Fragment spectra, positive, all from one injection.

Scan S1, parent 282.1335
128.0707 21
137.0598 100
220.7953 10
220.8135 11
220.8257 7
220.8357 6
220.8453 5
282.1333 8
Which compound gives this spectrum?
Likely formula C14H19NO5 ([M+H]+, ion C14H20NO5+). Likely class: Phenols. RT 227 s.
Annotated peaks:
- 128.0707 = C6H10NO2+
- 137.0598 = C8H9O2+
- 282.1333 = precursor
Chance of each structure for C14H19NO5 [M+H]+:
- COc1cc(CNC(=O)CCCCC(=O)O)ccc1O (in silico) 7%
- O=C(O)CCCCC(=O)NCCc1ccc(O)c(O)c1 (in silico) 4%
- something else 89%

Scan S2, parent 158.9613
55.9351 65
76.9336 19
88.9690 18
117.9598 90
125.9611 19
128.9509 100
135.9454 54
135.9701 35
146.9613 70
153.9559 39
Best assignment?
Reads as inorganic or metal-containing ion. RT 246 s.

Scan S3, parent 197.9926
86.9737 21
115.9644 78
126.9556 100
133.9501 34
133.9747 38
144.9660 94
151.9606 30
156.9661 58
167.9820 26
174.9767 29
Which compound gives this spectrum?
Reads as inorganic or metal-containing ion. RT 239 s.

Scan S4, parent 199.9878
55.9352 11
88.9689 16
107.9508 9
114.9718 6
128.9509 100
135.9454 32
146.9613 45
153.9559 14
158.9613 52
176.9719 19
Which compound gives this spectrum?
Reads as inorganic or metal-containing ion. RT 233 s.

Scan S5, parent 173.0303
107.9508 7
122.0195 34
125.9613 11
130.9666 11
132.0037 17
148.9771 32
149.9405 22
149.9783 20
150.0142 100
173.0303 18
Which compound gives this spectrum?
Reads as inorganic or metal-containing ion. RT 255 s.

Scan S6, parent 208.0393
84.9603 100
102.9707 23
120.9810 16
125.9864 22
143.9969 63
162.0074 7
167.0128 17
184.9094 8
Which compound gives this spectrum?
Probably not a sample metabolite as such: calcium adduct ion, CaC7H10N3O2+. RT 258 s.

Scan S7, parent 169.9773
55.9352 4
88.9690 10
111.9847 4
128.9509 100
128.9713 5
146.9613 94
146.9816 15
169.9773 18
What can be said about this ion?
Reads as inorganic or metal-containing ion. RT 234 s.

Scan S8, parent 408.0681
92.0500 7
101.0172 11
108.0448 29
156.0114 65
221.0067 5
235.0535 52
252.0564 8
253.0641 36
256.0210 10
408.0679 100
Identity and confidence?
Best ion formula, uncertain: C17H18N3O5S2+. Likely class: Benzene and substituted derivatives. RT 240 s.
Annotated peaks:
- 92.0500 = C6H6N+
- 101.0172 = C3H5N2S+
- 108.0448 = C6H6NO+
- 156.0114 = C6H6NO2S+
- 235.0535 = C11H11N2O2S+
- 252.0564 = C11H12N2O3S+•
- 253.0641 = C11H13N2O3S+
- 256.0210 = C9H10N3O2S2+
- 408.0679 = precursor

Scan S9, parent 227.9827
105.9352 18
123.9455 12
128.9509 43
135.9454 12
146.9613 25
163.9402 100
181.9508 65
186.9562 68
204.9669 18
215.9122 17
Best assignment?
Reads as inorganic or metal-containing ion. RT 250 s.

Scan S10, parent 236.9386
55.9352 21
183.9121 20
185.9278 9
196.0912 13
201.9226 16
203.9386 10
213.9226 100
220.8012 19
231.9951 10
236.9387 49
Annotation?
Reads as inorganic or metal-containing ion. RT 232 s.

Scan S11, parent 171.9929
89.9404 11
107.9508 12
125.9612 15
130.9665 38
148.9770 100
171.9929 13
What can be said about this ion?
Reads as inorganic or metal-containing ion. RT 227 s.

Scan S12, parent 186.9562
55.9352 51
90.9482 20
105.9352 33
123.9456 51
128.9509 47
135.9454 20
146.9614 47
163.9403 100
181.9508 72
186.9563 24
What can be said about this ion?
Reads as inorganic or metal-containing ion. RT 231 s.

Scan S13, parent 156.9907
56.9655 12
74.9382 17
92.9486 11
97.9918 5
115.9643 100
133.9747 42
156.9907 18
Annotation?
Reads as inorganic or metal-containing ion. RT 250 s.

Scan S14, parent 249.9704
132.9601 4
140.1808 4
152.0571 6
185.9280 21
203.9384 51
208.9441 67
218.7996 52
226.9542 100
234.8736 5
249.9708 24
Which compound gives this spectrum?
Reads as inorganic or metal-containing ion. RT 251 s.

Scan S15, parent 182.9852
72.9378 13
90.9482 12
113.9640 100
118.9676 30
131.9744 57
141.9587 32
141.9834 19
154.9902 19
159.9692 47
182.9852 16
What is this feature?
Reads as inorganic or metal-containing ion. RT 238 s.

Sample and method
Run type: pooled QC
Method: laboratory 8
Dataset: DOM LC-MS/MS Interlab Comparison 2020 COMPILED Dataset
